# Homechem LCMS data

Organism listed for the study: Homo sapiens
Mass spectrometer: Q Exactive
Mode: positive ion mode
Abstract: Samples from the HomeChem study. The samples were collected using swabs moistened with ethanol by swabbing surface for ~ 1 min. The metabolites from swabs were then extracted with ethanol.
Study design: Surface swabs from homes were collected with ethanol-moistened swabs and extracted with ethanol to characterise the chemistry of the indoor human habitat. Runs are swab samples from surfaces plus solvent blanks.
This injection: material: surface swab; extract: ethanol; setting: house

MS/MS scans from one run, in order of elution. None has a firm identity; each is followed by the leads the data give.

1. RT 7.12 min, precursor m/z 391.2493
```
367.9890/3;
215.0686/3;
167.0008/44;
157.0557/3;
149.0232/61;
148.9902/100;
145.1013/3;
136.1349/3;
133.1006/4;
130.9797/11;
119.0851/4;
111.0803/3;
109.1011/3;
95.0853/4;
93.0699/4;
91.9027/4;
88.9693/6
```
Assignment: Ion C20H39O5S+, likely [M+H]+ of C20H38O5S; structure open. This scan alone may not settle the call. Confidence 0.76.
Candidates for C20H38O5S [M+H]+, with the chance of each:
- 0.09 CCCCC(CC)COC(=O)CS(=O)CC(=O)OCC(CC)CCCC (in silico)
- 0.03 bis(2-ethylhexyl) 2-hydroxysulfanylbutanedioate, CCCCC(CC)COC(=O)CC(SO)C(=O)OCC(CC)CCCC
- 0.88 other
Peak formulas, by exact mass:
- 167.0008 = C4H7O5S+
- 148.9902 = C4H5O4S+
- 133.1006 = C10H13+
- 130.9797 = C4H3O3S+
- 93.0699 = C7H9+
- 88.9693 = C2HO2S+

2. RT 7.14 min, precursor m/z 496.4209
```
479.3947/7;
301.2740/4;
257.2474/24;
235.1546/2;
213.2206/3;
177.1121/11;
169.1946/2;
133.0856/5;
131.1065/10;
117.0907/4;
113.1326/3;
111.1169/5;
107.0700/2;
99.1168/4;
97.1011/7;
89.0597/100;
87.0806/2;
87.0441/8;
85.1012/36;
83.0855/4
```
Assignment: Tentatively 3,6,9,12,15,18-Hexaoxadotriacontan-1-ol, CCCCCCCCCCCCCCOCCOCCOCCOCCOCCOCCO or a related isomer (C26H54O7, [M+NH4]+). Class: Organooxygen compounds. Confidence 0.53.
Candidates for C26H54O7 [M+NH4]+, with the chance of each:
- 0.29 3,6,9,12,15,18-Hexaoxadotriacontan-1-ol, CCCCCCCCCCCCCCOCCOCCOCCOCCOCCOCCO
- 0.04 CCCCCCCCCCCCOCCOCCOCCOCCOCC(C)OCC(C)O (in silico)
- 0.67 other
Peak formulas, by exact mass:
- 479.3947 = C26H55O7+ (NH3 lost)
- 257.2474 = C16H33O2+
- 131.1065 = C7H15O2+
- 117.0907 = C6H13O2+
- 111.1169 = C8H15+
- 99.1168 = C7H15+
- 97.1011 = C7H13+
- 87.0441 = C4H7O2+
- 85.1012 = C6H13+

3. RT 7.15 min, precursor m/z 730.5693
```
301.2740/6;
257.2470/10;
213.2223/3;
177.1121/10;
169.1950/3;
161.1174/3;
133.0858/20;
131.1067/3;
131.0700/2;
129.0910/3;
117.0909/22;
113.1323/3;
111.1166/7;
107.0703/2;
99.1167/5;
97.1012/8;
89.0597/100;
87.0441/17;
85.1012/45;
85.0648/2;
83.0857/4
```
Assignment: Tentatively CCCCCCCCCCCCCCCOCCOCCOCCOCCOCCOCCOCCOCCOCCOCCOCCO or a related isomer (C37H76O12, [M+NH4]+). Class: Organooxygen compounds. Confidence 0.52.
Candidates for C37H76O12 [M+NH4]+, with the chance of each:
- 0.41 CCCCCCCCCCCCCCCOCCOCCOCCOCCOCCOCCOCCOCCOCCOCCOCCO
- 0.59 other
Peak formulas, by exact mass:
- 301.2740 = C18H37O3+
- 257.2470 = C16H33O2+
- 177.1121 = C8H17O4+
- 133.0858 = C6H13O3+
- 117.0909 = C6H13O2+
- 111.1166 = C8H15+
- 99.1167 = C7H15+
- 97.1012 = C7H13+
- 89.0597 = C4H9O2+
- 87.0441 = C4H7O2+
- 85.1012 = C6H13+
- 83.0857 = C6H11+

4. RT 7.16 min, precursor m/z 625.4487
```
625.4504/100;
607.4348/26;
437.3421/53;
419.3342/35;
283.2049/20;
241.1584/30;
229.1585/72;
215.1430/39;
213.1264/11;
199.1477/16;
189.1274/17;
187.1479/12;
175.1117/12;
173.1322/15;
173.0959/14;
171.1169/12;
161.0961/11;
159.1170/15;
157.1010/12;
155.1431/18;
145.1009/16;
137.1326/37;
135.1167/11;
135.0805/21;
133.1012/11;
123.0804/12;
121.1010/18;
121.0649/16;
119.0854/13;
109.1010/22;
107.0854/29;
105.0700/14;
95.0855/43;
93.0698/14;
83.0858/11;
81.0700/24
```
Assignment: Candidate ion formulas, none certain: C39H61O6+ (94% of fragment height). The first would be C39H60O6 as [M+H]+. Under C39H61O6+: main product ions: 607.4348 C39H59O5+, 437.3421 C30H45O2+, 283.2049 C20H27O+, 241.1584 C17H21O+, 229.1585 C16H21O+, 215.1430 C15H19O+, 213.1264 C15H17O+, 199.1477 C15H19+, 189.1274 C13H17O+, 187.1479 C14H19+, 175.1117 C12H15O+, 173.1322 C13H17+, 173.0959 C12H13O+, 171.1169 C13H15+, 161.0961 C11H13O+, 159.1170 C12H15+, 157.1010 C12H13+, 155.1431 C10H19O+, 145.1009 C11H13+, 137.1326 C10H17+, 135.1167 C10H15+, 135.0805 C9H11O+, 133.1012 C10H13+, 123.0804 C8H11O+, 121.1010 C9H13+, 121.0649 C8H9O+, 119.0854 C9H11+, 109.1010 C8H13+, 107.0854 C8H11+, 105.0700 C8H9+, 95.0855 C7H11+, 93.0698 C7H9+, 83.0858 C6H11+, 81.0700 C6H9+. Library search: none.

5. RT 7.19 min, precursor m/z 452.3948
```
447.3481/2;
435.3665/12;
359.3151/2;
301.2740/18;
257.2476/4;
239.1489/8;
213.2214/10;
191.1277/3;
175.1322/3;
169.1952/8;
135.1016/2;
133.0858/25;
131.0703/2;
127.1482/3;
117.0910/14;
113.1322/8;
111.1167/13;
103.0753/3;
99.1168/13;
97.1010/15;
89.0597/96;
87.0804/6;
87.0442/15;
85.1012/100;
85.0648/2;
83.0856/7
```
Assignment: Tentatively CCCCCCCCCCCCCCOCCOCCOCCOCCOCCO or a related isomer (C24H50O6, [M+NH4]+). Class: Organooxygen compounds. Confidence 0.52.
Peak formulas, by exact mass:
- 435.3665 = C24H51O6+ (NH3 lost)
- 239.1489 = C10H23O6+
- 213.2214 = C14H29O+
- 169.1952 = C12H25+
- 117.0910 = C6H13O2+
- 113.1322 = C8H17+
- 111.1167 = C8H15+
- 99.1168 = C7H15+
- 97.1010 = C7H13+
- 87.0804 = C5H11O+
- 87.0442 = C4H7O2+
- 85.1012 = C6H13+
- 83.0856 = C6H11+

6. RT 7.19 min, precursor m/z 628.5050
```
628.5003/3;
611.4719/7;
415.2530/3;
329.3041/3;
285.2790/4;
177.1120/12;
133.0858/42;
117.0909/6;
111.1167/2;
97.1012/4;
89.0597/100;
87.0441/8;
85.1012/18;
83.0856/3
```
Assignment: Small ions: 133.0858 C6H13O3+, 117.0909 C6H13O2+, 89.0597 C4H9O2+, 87.0441 C4H7O2+, 85.1012 C6H13+. Formula: undetermined. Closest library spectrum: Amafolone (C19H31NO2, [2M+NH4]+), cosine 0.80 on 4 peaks; too weak to name it.

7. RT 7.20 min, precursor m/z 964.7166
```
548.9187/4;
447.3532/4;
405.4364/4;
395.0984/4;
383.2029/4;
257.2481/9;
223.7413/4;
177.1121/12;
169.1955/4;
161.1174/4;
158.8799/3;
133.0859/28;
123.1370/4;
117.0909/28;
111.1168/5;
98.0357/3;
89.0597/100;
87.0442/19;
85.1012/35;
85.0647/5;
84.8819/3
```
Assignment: Tentatively CCCCCCCCCCCCCCCCOCCOCCOCCOCCOCCOCCOCCOCCOCCOCCOCCOCCOCCOCCOCCOCCO or a related isomer (C48H98O17, [M+NH4]+). Class: Organooxygen compounds. Confidence 0.59.
Candidates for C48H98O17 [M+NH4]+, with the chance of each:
- 0.59 CCCCCCCCCCCCCCCCOCCOCCOCCOCCOCCOCCOCCOCCOCCOCCOCCOCCOCCOCCOCCOCCO
- 0.41 other
Peak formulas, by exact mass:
- 257.2481 = C16H33O2+
- 177.1121 = C8H17O4+
- 169.1955 = C12H25+
- 161.1174 = C8H17O3+
- 133.0859 = C6H13O3+
- 117.0909 = C6H13O2+
- 111.1168 = C8H15+
- 89.0597 = C4H9O2+
- 87.0442 = C4H7O2+
- 85.1012 = C6H13+
- 85.0647 = C5H9O+

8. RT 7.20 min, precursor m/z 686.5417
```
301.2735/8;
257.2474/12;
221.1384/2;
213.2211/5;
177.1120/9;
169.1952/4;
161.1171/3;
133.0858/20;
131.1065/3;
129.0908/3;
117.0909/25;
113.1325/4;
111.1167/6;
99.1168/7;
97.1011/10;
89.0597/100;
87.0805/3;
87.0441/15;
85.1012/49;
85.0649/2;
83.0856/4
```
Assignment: Tentatively CCCCCCCCCCCCCCCOCCOCCOCCOCCOCCOCCOCCOCCOCCOCCO or a related isomer (C35H72O11, [M+NH4]+). Class: Organooxygen compounds. Confidence 0.52.
Peak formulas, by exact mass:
- 301.2735 = C18H37O3+
- 257.2474 = C16H33O2+
- 213.2211 = C14H29O+
- 177.1120 = C8H17O4+
- 133.0858 = C6H13O3+
- 117.0909 = C6H13O2+
- 111.1167 = C8H15+
- 99.1168 = C7H15+
- 97.1011 = C7H13+
- 89.0597 = C4H9O2+
- 87.0441 = C4H7O2+
- 85.1012 = C6H13+
- 83.0856 = C6H11+

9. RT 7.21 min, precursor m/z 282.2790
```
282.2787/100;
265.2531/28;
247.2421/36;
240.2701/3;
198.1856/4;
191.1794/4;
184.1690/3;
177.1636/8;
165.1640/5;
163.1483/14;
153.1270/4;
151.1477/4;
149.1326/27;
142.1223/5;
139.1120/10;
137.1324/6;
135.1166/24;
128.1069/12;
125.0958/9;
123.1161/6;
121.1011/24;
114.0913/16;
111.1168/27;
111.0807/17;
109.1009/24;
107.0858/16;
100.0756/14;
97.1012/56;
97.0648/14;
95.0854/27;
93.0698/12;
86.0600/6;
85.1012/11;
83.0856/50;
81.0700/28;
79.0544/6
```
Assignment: A weak lead: FA 18:1 amide, C18H35NO, [M+H]+. Confidence 0.52.
Peak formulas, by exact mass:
- 282.2787 = C18H36NO+ (precursor)
- 265.2531 = C18H33O+ (NH3 lost)
- 247.2421 = C18H31+ (H2O + NH3 lost)
- 198.1856 = C12H24NO+ (C6H12 lost)
- 184.1690 = C11H22NO+ (C7H14 lost)
- 165.1640 = C12H21+
- 153.1270 = C10H17O+
- 151.1477 = C11H19+
- 149.1326 = C11H17+
- 142.1223 = C8H16NO+
- 139.1120 = C9H15O+
- 137.1324 = C10H17+
- 135.1166 = C10H15+
- 128.1069 = C7H14NO+
- 125.0958 = C8H13O+
- 123.1161 = C9H15+
- 121.1011 = C9H13+
- 114.0913 = C6H12NO+
- 111.1168 = C8H15+
- 111.0807 = C7H11O+
- 109.1009 = C8H13+
- 107.0858 = C8H11+
- 100.0756 = C5H10NO+
- 97.1012 = C7H13+
- 97.0648 = C6H9O+
- 95.0854 = C7H11+
- 93.0698 = C7H9+
- 86.0600 = C4H8NO+
- 85.1012 = C6H13+
- 83.0856 = C6H11+
- 81.0700 = C6H9+
- 79.0544 = C6H7+

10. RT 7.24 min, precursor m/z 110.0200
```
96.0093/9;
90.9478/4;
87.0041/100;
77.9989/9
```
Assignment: Probably not a sample metabolite as such: magnesium adduct ion, MgC2H4N3O+. Confidence 0.92.

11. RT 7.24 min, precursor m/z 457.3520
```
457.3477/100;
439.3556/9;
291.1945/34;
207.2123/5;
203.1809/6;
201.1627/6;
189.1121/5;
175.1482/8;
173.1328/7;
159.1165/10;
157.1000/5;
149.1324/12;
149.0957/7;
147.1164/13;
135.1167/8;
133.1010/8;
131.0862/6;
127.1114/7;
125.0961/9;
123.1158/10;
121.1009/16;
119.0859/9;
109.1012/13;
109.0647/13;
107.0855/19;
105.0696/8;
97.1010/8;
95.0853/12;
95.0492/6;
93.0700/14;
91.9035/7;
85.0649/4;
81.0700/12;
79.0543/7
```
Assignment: Ion C24H50NaO6+, likely [M+Na]+ of C24H50O6; structure open. Another ion of the same compound would help confirm this. Confidence 0.73.
Peak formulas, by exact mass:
- 457.3477 = C24H50NaO6+ (precursor)
- 201.1627 = C15H21+
- 189.1121 = C9H17O4+
- 175.1482 = C13H19+
- 173.1328 = C13H17+
- 159.1165 = C12H15+
- 149.1324 = C11H17+
- 149.0957 = C10H13O+
- 147.1164 = C11H15+
- 135.1167 = C10H15+
- 133.1010 = C10H13+
- 131.0862 = C10H11+
- 127.1114 = C8H15O+
- 125.0961 = C8H13O+
- 121.1009 = C9H13+
- 119.0859 = C9H11+
- 109.1012 = C8H13+
- 109.0647 = C7H9O+
- 107.0855 = C8H11+
- 105.0696 = C8H9+
- 97.1010 = C7H13+
- 95.0853 = C7H11+
- 95.0492 = C6H7O+
- 93.0700 = C7H9+
- 85.0649 = C5H9O+
- 81.0700 = C6H9+
- 79.0543 = C6H7+

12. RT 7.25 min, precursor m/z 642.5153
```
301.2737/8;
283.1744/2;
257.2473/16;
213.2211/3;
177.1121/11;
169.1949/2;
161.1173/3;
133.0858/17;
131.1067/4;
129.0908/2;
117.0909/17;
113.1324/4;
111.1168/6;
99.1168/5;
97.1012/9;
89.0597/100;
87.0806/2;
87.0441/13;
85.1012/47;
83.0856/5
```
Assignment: Ion C33H72NO10+, likely [M+NH4]+ of C33H68O10; structure open. Class: Organooxygen compounds. Confidence 1.00.
Candidates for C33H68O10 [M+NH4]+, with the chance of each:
- 0.17 CCCCCCCCCCCCOCCOCCOCCOCCOCCOCCOCCOCCOCCOC(C)C
- 0.83 other
Peak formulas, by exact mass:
- 301.2737 = C18H37O3+
- 257.2473 = C16H33O2+
- 177.1121 = C8H17O4+
- 133.0858 = C6H13O3+
- 117.0909 = C6H13O2+
- 111.1168 = C8H15+
- 99.1168 = C7H15+
- 97.1012 = C7H13+
- 89.0597 = C4H9O2+
- 87.0441 = C4H7O2+
- 85.1012 = C6H13+
- 83.0856 = C6H11+

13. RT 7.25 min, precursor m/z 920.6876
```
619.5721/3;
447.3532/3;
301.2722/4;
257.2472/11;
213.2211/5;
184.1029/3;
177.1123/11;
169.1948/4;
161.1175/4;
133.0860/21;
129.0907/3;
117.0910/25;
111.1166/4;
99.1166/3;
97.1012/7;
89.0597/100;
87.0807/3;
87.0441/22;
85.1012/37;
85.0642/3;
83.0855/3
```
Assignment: Tentatively CCCCCCCCCCCCCCCCOCCOCCOCCOCCOCCOCCOCCOCCOCCOCCOCCOCCOCCOCCOCCO or a related isomer (C46H94O16, [M+NH4]+). Class: Organooxygen compounds. Confidence 0.51.
Candidates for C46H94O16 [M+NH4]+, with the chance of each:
- 0.37 CCCCCCCCCCCCCCCCOCCOCCOCCOCCOCCOCCOCCOCCOCCOCCOCCOCCOCCOCCOCCO
- 0.63 other
Peak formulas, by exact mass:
- 257.2472 = C16H33O2+
- 213.2211 = C14H29O+
- 177.1123 = C8H17O4+
- 169.1948 = C12H25+
- 161.1175 = C8H17O3+
- 133.0860 = C6H13O3+
- 117.0910 = C6H13O2+
- 111.1166 = C8H15+
- 97.1012 = C7H13+
- 89.0597 = C4H9O2+
- 87.0441 = C4H7O2+
- 85.1012 = C6H13+

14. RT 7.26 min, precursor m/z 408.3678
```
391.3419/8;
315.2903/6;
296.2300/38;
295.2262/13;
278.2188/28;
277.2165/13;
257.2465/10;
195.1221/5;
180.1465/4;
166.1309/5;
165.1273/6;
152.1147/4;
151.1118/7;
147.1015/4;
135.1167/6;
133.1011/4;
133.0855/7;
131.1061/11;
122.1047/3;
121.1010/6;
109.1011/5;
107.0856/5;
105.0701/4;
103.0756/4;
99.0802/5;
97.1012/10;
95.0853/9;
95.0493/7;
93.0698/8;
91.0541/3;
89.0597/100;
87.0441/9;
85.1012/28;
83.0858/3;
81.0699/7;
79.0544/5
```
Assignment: Tentatively 2-[2-[2-(2-tetradecoxyethoxy)ethoxy]ethoxy]ethanol, CCCCCCCCCCCCCCOCCOCCOCCOCCO or a related isomer (C22H46O5, [M+NH4]+). Class: Organooxygen compounds. This scan alone may not settle the call. Confidence 0.59.
Candidates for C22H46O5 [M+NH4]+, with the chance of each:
- 0.59 2-[2-[2-(2-tetradecoxyethoxy)ethoxy]ethoxy]ethanol, CCCCCCCCCCCCCCOCCOCCOCCOCCO
- 0.41 other
Peak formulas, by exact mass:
- 391.3419 = C22H47O5+ (NH3 lost)
- 315.2903 = C19H39O3+ (C3H11NO2 lost)
- 195.1221 = C8H19O5+
- 165.1273 = C11H17O+
- 151.1118 = C10H15O+
- 135.1167 = C10H15+
- 131.1061 = C7H15O2+
- 121.1010 = C9H13+
- 109.1011 = C8H13+
- 107.0856 = C8H11+
- 105.0701 = C8H9+
- 99.0802 = C6H11O+
- 97.1012 = C7H13+
- 95.0853 = C7H11+
- 95.0493 = C6H7O+
- 93.0698 = C7H9+
- 87.0441 = C4H7O2+
- 85.1012 = C6H13+
- 81.0699 = C6H9+
- 79.0544 = C6H7+

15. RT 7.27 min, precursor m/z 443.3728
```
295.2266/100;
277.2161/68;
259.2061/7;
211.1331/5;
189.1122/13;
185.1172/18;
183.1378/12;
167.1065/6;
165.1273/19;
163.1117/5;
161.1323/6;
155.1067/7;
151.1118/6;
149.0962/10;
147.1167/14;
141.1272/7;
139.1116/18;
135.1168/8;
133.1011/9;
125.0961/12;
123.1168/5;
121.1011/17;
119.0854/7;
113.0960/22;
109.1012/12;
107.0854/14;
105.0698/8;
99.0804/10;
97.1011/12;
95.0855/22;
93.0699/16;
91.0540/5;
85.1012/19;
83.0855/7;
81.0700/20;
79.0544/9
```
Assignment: Small ions: 165.1273 C11H17O+, 163.1117 C11H15O+, 161.1323 C12H17+, 155.1067 C9H15O2+, 151.1118 C10H15O+, 149.0962 C10H13O+, 147.1167 C11H15+, 141.1272 C9H17O+, 139.1116 C9H15O+, 135.1168 C10H15+, 133.1011 C10H13+, 125.0961 C8H13O+, 123.1168 C9H15+, 121.1011 C9H13+, 119.0854 C9H11+, 113.0960 C7H13O+, 109.1012 C8H13+, 107.0854 C8H11+, 105.0698 C8H9+, 99.0804 C6H11O+, 97.1011 C7H13+, 95.0855 C7H11+, 93.0699 C7H9+, 91.0540 C7H7+, 85.1012 C6H13+, 83.0855 C6H11+, 81.0700 C6H9+, 79.0544 C6H7+. Candidate ion formulas, none certain: C26H51O5+ (79% of fragment height). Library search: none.

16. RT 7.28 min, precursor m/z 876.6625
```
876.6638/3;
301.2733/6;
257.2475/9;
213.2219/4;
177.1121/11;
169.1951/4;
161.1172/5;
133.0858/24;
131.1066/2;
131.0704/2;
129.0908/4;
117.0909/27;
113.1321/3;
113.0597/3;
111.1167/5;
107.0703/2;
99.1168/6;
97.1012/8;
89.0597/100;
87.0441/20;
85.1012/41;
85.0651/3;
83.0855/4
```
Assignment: Tentatively CCCCCCCCCCCCCCCCOCCOCCOCCOCCOCCOCCOCCOCCOCCOCCOCCOCCOCCOCCO or a related isomer (C44H90O15, [M+NH4]+). Class: Organooxygen compounds. Confidence 0.52.
Candidates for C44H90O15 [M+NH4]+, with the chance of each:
- 0.43 CCCCCCCCCCCCCCCCOCCOCCOCCOCCOCCOCCOCCOCCOCCOCCOCCOCCOCCOCCO
- 0.57 other
Peak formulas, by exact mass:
- 876.6638 = C44H94NO15+ (precursor)
- 301.2733 = C18H37O3+
- 257.2475 = C16H33O2+
- 177.1121 = C8H17O4+
- 161.1172 = C8H17O3+
- 133.0858 = C6H13O3+
- 117.0909 = C6H13O2+
- 111.1167 = C8H15+
- 99.1168 = C7H15+
- 97.1012 = C7H13+
- 89.0597 = C4H9O2+
- 87.0441 = C4H7O2+
- 85.1012 = C6H13+
